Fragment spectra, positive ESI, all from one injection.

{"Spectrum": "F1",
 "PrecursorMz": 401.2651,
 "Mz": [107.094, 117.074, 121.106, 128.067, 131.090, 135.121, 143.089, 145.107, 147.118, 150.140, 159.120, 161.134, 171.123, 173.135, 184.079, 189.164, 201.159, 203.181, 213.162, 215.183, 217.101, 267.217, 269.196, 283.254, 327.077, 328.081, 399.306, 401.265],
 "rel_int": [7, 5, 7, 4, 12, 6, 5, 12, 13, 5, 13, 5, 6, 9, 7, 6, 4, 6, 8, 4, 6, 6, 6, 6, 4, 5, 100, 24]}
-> Ion formula probably C23H38NaO4+. A better scan would help confirm this. Much of the strong signal is not assigned to this ion. RT = 412 s

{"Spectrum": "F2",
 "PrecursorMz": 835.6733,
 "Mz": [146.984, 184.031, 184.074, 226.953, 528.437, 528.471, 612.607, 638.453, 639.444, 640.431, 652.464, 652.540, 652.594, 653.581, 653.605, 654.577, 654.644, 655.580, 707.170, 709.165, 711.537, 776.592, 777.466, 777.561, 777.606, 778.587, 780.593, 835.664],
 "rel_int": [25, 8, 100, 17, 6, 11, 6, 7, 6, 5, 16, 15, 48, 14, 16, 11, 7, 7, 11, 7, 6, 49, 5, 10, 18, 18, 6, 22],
 "label": ["C4H4O4P+", "", "", "", "", "", "C42H78NO+", "C36H65NO6P+ (loss of C13H27N)", "C35H64N2O6P+ (loss of C14H28)", "", "C37H67NO6P+ (loss of C12H25N)", "C39H75NO4P+ (loss of C10H17NO2)", "", "", "", "", "", "", "", "", "C40H76N2O6P+ (loss of C9H16)", "C46H83NO6P+ (loss of C3H9N)", "", "", "", "", "", "precursor"]}
-> Likely the lipid SM 44:5;O2 (C49H91N2O6P, [M+H]+). A better scan would help confirm this. Estimated probability 0.70. RT = 513 s

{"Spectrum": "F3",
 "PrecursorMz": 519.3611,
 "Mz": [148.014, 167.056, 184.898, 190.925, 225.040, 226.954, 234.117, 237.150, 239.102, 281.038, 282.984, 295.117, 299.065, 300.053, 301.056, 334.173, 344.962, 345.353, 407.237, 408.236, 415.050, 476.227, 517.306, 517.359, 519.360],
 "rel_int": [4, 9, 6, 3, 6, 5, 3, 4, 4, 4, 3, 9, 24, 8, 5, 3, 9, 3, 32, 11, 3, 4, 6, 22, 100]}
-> Ion formula probably C29H52NaO6+. A better scan would help confirm this. RT = 521 s

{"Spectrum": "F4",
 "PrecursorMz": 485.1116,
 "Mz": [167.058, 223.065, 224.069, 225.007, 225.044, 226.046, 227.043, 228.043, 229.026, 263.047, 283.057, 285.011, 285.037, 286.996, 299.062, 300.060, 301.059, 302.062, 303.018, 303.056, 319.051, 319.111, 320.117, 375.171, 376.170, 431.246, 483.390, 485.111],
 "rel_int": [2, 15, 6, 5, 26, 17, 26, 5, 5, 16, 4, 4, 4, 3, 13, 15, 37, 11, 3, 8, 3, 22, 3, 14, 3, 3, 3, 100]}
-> Ion formula probably C23H21F3N2NaO3S+. Another ion of the same compound would help confirm this. Estimated probability 0.89. RT = 425 s

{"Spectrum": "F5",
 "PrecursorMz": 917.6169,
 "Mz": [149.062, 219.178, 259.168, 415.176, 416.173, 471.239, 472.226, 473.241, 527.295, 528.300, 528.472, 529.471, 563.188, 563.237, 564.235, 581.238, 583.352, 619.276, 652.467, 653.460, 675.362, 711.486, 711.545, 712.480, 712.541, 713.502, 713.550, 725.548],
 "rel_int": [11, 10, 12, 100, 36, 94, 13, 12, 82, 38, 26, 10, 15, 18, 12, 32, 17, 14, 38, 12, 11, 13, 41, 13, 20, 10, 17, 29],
 "label": ["", "", "C17H23O2+", "C23H27O7+", "", "C27H35O7+", "", "", "C31H43O7+", "", "", "C39H61+", "", "", "", "C32H37O10+", "C31H51O10+", "", "", "", "", "C43H67O8+", "C41H75O9+", "", "", "C43H69O8+", "", ""]}
-> [M+H]+ of C56H84O10; best candidate, uncertain: CC(C)(C)c1cc(CCC(=O)OCC(CO)(COC(=O)CCc2cc(C(C)(C)C)c(O)c(C(C)(C)C)c2)COC(=O)CCc2cc(C(C)(C)C)c(O)c(C(C)(C)C)c2)cc(C(C)(C)C)c1O. A better scan would help confirm this. Estimated probability 0.68. RT = 518 s.
Structure candidates for C56H84O10 [M+H]+, most likely first: 0.68 CC(C)(C)c1cc(CCC(=O)OCC(CO)(COC(=O)CCc2cc(C(C)(C)C)c(O)c(C(C)(C)C)c2)COC(=O)CCc2cc(C(C)(C)C)c(O)c(C(C)(C)C)c2)cc(C(C)(C)C)c1O | 0.32 other

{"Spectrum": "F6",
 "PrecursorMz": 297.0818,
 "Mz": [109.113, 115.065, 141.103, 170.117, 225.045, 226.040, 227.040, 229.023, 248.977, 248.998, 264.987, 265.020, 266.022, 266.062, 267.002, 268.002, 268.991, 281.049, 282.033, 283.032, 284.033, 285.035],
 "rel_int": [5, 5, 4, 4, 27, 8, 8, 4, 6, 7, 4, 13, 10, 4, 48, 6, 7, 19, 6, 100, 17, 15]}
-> Ion formula probably C14H12F3N2O2+. A better scan would help confirm this. Much of the strong signal is not assigned to this ion. RT = 425 s

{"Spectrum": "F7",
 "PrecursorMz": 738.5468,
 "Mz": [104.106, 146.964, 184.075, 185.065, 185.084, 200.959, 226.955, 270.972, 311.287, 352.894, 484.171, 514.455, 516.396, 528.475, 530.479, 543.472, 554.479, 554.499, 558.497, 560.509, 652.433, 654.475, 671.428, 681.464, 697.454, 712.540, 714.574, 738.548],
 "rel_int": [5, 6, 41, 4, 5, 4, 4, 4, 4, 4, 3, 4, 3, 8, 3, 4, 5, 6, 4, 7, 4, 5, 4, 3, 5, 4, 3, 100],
 "label": ["C5H14NO+", "", "C12H10NO+", "", "", "", "", "", "", "", "", "", "", "C35H62NO2+", "", "", "", "", "C33H69NO3P+ (loss of C9H8O4)", "", "C36H63NO7P+ (loss of C6H14)", "", "", "", "", "", "", "precursor"]}
-> C42H77NO7P+; most likely C42H76NO7P as [M+H]+. No structure assigned. Likely class: Glycerophospholipids. A better scan would help confirm this. Estimated probability 0.86. RT = 511 s

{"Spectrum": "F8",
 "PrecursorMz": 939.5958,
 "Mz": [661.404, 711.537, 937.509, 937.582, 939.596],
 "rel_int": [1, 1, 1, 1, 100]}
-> Ion formula probably C51H88O13P+. A better scan would help confirm this. RT = 517 s

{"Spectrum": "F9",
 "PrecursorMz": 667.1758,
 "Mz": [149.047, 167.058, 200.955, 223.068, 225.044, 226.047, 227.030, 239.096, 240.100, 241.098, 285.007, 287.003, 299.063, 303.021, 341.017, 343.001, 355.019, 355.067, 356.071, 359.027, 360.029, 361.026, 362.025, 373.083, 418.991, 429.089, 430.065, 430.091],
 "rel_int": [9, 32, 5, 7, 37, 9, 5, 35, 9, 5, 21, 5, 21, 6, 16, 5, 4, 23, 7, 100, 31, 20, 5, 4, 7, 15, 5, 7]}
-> Likely siloxane background ion. Estimated probability 0.95. RT = 514 s

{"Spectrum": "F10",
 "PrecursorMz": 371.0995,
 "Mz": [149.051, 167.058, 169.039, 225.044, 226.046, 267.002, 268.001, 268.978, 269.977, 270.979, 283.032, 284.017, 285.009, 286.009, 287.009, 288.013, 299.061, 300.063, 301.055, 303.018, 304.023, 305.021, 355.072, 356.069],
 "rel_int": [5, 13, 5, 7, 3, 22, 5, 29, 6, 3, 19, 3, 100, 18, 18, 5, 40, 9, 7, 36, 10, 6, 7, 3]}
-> Likely siloxane background ion. Estimated probability 0.95. RT = 458 s

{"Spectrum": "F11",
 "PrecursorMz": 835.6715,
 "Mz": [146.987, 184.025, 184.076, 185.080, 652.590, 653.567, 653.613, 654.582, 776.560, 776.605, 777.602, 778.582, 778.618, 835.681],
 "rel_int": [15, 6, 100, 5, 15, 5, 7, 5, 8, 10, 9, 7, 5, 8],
 "label": ["", "", "C12H10NO+", "", "", "", "", "C43H76NO3+ (loss of C6H16NO3P)", "", "", "", "", "", ""]}
-> Ion formula probably C49H92N2O6P+. Estimated probability 0.56. RT = 467 s

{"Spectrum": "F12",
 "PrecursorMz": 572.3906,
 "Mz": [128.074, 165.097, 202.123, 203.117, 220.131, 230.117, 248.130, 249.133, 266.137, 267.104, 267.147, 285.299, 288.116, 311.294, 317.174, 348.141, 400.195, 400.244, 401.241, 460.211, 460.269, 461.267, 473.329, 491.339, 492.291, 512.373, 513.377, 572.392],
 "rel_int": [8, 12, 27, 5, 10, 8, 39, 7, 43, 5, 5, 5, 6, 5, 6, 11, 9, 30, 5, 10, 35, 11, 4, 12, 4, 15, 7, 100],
 "label": ["", "", "C13H16NO+", "", "", "", "", "", "", "", "", "", "", "C20H39O2+", "", "C16H23NNaO6+", "", "C22H35NNaO4+ (loss of C10H20O2)", "", "", "C24H39NNaO6+ (loss of C8H16)", "", "C29H45O5+ (loss of C3H10NNaO)", "C29H47O6+ (loss of C3H8NNa)", "", "", "", "precursor"]}
-> Ion formula probably C32H55NNaO6+. Estimated probability 0.51. RT = 499 s

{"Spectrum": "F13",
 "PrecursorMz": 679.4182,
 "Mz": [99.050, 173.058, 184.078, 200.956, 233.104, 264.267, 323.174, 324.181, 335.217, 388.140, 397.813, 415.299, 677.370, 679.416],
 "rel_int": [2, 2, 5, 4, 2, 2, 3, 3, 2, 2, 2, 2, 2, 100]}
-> Ion formula probably C39H60NaO8+. A better scan would help confirm this. RT = 443 s

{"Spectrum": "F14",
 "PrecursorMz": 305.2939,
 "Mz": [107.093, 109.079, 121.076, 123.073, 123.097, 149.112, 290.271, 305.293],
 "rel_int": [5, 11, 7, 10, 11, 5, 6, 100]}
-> Ion formula probably C20H37N2+. A better scan would help confirm this. RT = 505 s

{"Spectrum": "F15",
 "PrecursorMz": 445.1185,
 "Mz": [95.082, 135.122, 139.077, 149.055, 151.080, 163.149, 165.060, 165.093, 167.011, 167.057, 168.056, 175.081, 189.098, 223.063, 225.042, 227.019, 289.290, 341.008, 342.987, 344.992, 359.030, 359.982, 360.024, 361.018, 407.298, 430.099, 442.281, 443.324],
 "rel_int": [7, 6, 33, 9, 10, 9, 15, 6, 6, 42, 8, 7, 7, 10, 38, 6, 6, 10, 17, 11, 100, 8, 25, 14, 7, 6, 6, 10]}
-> Ion formula probably C23H20F3N2O2S+. Another ion of the same compound would help confirm this. Much of the strong signal is not assigned to this ion. RT = 515 s

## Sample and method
Source given for the study: animalia
Acquired on: maXis
Preparation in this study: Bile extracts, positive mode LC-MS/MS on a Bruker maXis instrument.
Material: bile
Method: positive mode LC-MS/MS, maXis
Study: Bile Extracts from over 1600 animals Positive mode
Tags: Bile Acids, Animals, Bile Salts
